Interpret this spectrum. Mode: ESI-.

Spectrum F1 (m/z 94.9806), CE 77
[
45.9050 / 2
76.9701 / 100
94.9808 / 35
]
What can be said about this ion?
Composition CH3O3S-; not identified further. This scan alone may not settle the call. Estimated probability 0.90. Eluted at 1179 s.
Structure candidates for CH4O3S [M-H]-, most likely first: Methanesulfonic acid, CS(=O)(=O)O 0.15; C=S(=O)(O)O 0.03; not listed 0.82
Fragment ions: m/z 76.9701 CHO2S- (loss of H2O); m/z 94.9808 CH3O3S- (precursor)

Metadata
MS platform: Thermo Orbitrap Exploris 240
Run type: pooled QC
Sample metadata: material: Bacterial cells
Title: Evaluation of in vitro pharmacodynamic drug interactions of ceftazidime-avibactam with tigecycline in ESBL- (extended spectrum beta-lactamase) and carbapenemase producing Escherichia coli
